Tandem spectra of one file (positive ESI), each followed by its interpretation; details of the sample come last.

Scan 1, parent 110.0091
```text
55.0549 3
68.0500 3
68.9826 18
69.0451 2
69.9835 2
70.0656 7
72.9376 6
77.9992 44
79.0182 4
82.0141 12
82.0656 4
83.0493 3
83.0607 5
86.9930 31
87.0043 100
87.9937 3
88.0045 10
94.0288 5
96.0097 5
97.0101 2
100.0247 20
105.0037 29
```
Probably not a sample metabolite as such: magnesium adduct ion, MgC3H4NO2+. (p = 0.96). RT 1.5 min.

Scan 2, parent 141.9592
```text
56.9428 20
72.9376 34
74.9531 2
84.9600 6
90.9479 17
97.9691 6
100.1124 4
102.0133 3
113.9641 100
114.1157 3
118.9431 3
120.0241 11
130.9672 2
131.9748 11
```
Likely inorganic or metal-containing ion. (p = 0.80). RT 1.7 min.

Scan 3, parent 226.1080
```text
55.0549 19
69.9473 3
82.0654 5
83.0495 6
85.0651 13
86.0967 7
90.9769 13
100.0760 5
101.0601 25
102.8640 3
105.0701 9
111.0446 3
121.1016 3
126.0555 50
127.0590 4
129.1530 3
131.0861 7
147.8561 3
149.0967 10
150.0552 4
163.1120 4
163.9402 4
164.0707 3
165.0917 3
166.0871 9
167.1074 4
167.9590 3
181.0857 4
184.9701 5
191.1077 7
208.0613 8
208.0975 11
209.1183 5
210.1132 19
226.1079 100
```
C11H16NO4+; most likely C11H15NO4 as [M+H]+. No structure assigned. (p = 0.73). RT 1.7 min.
Fragment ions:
  226.1079: C11H16NO4+ (precursor)
  208.0975: C11H14NO3+ (loss of H2O)
  181.0857: C10H13O3+ (loss of CH3NO)
  167.1074: C10H15O2+ (loss of CHNO2)
  166.0871: C9H12NO2+ (loss of C2H4O2)
  165.0917: C10H13O2+ (loss of CH3NO2)
  164.0707: C9H10NO2+ (loss of C2H6O2)
  150.0552: C8H8NO2+ (loss of C3H8O2)
  149.0967: C10H13O+ (loss of CH3NO3)
  131.0861: C10H11+ (loss of CH5NO4)
  126.0555: C6H8NO2+
  121.1016: C9H13+
  111.0446: C6H7O2+
  105.0701: C8H9+
  101.0601: C5H9O2+
  100.0760: C5H10NO+
  86.0967: C5H12N+
  85.0651: C5H9O+
  83.0495: C5H7O+
  82.0654: C5H8N+
  55.0549: C4H7+

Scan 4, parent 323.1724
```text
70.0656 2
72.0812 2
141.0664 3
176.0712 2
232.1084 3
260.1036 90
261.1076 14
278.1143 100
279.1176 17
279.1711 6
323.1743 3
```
Ranked ion formulas (unconfirmed): C15H23N4O4+ (score 0.63, explains 74%). If right, neutral C15H22N4O4, [M+H]+. Assuming C15H23N4O4+: peaks explained: 278.1143 C13H16N3O4+, 260.1036 C13H14N3O3+. Mass differences fit C2H7N to 278.1143. RT 1.7 min.

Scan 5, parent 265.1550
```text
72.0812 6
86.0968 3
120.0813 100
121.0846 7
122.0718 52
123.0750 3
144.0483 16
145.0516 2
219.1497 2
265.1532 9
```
[M+H]+ of C14H20N2O3; probably Phenylalanylvaline, CC(C)C(NC(=O)C(N)Cc1ccccc1)C(=O)O or a near isomer. Likely class: Carboxylic acids and derivatives. (p = 0.88). RT 1.7 min.
Possible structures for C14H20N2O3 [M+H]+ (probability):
  Phenylalanylvaline, CC(C)C(NC(=O)C(N)Cc1ccccc1)C(=O)O, p=0.88
  something else, p=0.12
Fragment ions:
  265.1532: C14H21N2O3+ (precursor)
  120.0813: C8H10N+
  72.0812: C4H10N+

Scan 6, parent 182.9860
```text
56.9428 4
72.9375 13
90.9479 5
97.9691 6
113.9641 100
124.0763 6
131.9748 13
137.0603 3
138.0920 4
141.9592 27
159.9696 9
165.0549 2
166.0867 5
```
Likely inorganic or metal-containing ion. (p = 0.80). RT 1.6 min.

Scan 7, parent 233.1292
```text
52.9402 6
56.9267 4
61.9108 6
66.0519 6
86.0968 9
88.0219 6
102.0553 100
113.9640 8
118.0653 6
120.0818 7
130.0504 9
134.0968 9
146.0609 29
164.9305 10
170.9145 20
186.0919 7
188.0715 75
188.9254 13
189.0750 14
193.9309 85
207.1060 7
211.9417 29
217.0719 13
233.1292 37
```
Tentatively 2-(dimethylamino)-3-(1H-indol-3-yl)propanoic acid, CN(C)C(Cc1c[nH]c2ccccc12)C(=O)O (C13H16N2O2, [M+H]+). Likely class: Indoles and derivatives. (p = 0.68). RT 1.6 min.
Possible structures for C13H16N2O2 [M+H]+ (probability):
  2-(dimethylamino)-3-(1H-indol-3-yl)propanoic acid, CN(C)C(Cc1c[nH]c2ccccc12)C(=O)O, p=0.68
  something else, p=0.32
Fragment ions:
  233.1292: C13H17N2O2+ (precursor)
  188.0715: C11H10NO2+ (loss of C2H7N)
  186.0919: C12H12NO+ (loss of CH5NO)
  146.0609: C9H8NO+ (loss of C4H9NO)
  134.0968: C9H12N+ (loss of C4H5NO2)
  120.0818: C8H10N+
  118.0653: C8H8N+
  102.0553: C4H8NO2+
  86.0968: C5H12N+

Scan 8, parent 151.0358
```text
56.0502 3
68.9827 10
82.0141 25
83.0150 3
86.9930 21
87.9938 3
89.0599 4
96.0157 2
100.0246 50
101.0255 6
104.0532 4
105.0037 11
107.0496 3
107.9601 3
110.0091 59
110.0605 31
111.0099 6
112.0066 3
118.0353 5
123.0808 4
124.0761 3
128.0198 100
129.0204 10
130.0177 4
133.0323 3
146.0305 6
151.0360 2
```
Probably not a sample metabolite as such: magnesium adduct ion, MgC5H7N2O2+. A better scan would help confirm this. (p = 0.77). RT 1.7 min.

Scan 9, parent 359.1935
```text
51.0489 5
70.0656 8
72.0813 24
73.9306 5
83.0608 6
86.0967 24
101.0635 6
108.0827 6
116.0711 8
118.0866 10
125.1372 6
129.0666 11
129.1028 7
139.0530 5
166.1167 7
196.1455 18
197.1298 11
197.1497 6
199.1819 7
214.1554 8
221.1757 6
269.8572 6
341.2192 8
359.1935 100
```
Ion formula probably C15H27N4O6+. A better scan would help confirm this. (p = 0.68). RT 1.8 min.
Fragment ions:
  359.1935: C15H27N4O6+ (precursor)
  221.1757: C11H25O4+
  214.1554: C10H20N3O2+
  199.1819: C11H23N2O+
  197.1298: C10H17N2O2+
  196.1455: C10H18N3O+
  129.1028: C6H13N2O+
  129.0666: C5H9N2O2+
  118.0866: C5H12NO2+
  116.0711: C5H10NO2+
  86.0967: C5H12N+
  83.0608: C4H7N2+
  72.0813: C4H10N+
  70.0656: C4H8N+

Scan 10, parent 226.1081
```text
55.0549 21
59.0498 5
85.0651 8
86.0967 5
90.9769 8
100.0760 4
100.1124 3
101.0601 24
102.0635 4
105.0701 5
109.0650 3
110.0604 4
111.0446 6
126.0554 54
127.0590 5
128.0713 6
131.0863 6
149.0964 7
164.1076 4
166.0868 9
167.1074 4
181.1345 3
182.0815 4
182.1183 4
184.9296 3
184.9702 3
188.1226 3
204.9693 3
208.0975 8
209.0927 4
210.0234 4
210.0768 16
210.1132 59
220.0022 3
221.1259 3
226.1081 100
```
C11H16NO4+; most likely C11H15NO4 as [M+H]+. No structure assigned. (p = 0.74). RT 1.6 min.
Fragment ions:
  226.1081: C11H16NO4+ (precursor)
  210.0768: C10H12NO4+ (loss of CH4)
  208.0975: C11H14NO3+ (loss of H2O)
  182.1183: C10H16NO2+ (loss of CO2)
  182.0815: C9H12NO3+ (loss of C2H4O)
  167.1074: C10H15O2+ (loss of CHNO2)
  166.0868: C9H12NO2+ (loss of C2H4O2)
  164.1076: C10H14NO+ (loss of CH2O3)
  149.0964: C10H13O+ (loss of CH3NO3)
  131.0863: C10H11+ (loss of CH5NO4)
  128.0713: C6H10NO2+ (loss of C5H6O2)
  126.0554: C6H8NO2+
  111.0446: C6H7O2+
  110.0604: C6H8NO+
  109.0650: C7H9O+
  105.0701: C8H9+
  101.0601: C5H9O2+
  100.0760: C5H10NO+
  86.0967: C5H12N+
  85.0651: C5H9O+
  59.0498: C3H7O+
  55.0549: C4H7+

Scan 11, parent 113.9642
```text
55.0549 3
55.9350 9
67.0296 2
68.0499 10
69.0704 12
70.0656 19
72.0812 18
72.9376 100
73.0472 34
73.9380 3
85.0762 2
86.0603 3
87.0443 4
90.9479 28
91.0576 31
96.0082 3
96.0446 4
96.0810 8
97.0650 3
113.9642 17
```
Probably not a sample metabolite as such: iron adduct ion, FeC2H4NO+. (p = 0.97). RT 1.7 min.

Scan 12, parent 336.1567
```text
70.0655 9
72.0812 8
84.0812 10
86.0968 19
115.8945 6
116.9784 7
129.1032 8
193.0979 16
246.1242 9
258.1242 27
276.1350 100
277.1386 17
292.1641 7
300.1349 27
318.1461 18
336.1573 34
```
C16H22N3O5+; most likely C16H21N3O5 as [M+H]+. No structure assigned. A better scan would help confirm this. (p = 0.86). RT 1.5 min.
Fragment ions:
  336.1573: C16H22N3O5+ (precursor)
  318.1461: C16H20N3O4+ (loss of H2O)
  300.1349: C16H18N3O3+ (loss of 2 H2O)
  276.1350: C14H18N3O3+ (loss of C2H4O2)
  258.1242: C14H16N3O2+ (loss of C2H6O3)
  246.1242: C13H16N3O2+ (loss of C3H6O3)
  193.0979: C10H13N2O2+
  129.1032: C6H13N2O+
  86.0968: C5H12N+
  84.0812: C5H10N+
  72.0812: C4H10N+
  70.0655: C4H8N+

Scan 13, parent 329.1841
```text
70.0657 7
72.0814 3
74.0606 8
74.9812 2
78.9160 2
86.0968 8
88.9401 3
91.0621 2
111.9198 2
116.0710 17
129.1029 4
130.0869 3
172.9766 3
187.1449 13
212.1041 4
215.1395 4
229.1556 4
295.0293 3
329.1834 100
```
Small ions: 130.0869 C6H12NO2+, 129.1029 C6H13N2O+, 116.0710 C5H10NO2+, 86.0968 C5H12N+, 74.0606 C3H8NO+, 72.0814 C4H10N+, 70.0657 C4H8N+. RT 1.7 min.

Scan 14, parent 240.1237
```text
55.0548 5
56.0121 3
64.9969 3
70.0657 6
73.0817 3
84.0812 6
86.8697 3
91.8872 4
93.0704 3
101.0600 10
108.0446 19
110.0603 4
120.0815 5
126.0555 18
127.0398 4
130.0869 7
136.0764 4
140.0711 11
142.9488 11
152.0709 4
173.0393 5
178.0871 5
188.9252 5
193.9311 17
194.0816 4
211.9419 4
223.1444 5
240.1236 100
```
Ion formula probably C12H18NO4+. (p = 0.57). RT 1.5 min.
Possible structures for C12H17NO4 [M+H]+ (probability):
  1-O-tert-butyl 3-O-methyl 2-methylpyrrole-1,3-dicarboxylate, COC(=O)c1ccn(C(=O)OC(C)(C)C)c1C, p=0.07
  Nc1ccc2c(c1)OCCOCCOCCO2, p=0.05
  something else, p=0.88
Fragment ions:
  240.1236: C12H18NO4+ (precursor)
  194.0816: C10H12NO3+ (loss of C2H6O)
  178.0871: C10H12NO2+ (loss of C2H6O2)
  152.0709: C8H10NO2+ (loss of C4H8O2)
  140.0711: C7H10NO2+
  136.0764: C8H10NO+
  130.0869: C6H12NO2+
  127.0398: C6H7O3+
  126.0555: C6H8NO2+
  120.0815: C8H10N+
  110.0603: C6H8NO+
  108.0446: C6H6NO+
  101.0600: C5H9O2+
  93.0704: C7H9+
  84.0812: C5H10N+
  70.0657: C4H8N+
  55.0548: C4H7+

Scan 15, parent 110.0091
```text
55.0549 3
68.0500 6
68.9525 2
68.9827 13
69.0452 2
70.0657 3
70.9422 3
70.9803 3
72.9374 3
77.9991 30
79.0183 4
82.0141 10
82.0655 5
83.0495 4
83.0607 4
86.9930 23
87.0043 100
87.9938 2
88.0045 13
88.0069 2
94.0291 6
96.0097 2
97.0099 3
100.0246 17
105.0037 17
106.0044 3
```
Probably not a sample metabolite as such: magnesium adduct ion, MgC3H4NO2+. (p = 0.96). RT 1.7 min.

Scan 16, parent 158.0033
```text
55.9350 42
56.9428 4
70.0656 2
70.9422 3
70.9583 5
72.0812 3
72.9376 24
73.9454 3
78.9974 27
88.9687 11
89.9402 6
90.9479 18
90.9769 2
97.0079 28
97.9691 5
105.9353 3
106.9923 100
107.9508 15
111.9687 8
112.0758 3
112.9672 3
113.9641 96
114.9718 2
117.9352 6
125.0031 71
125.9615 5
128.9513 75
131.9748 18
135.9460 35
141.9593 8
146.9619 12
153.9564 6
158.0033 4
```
Likely inorganic or metal-containing ion. A better scan would help confirm this. (p = 0.78). RT 1.7 min.

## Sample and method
Sample origin: Homo sapiens
Acquired on: Q Exactive
Material: feces
Material form: aqueous
Method: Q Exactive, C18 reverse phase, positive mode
Extract: methanol-water (1:1)
Treatment: vegan diet
Study: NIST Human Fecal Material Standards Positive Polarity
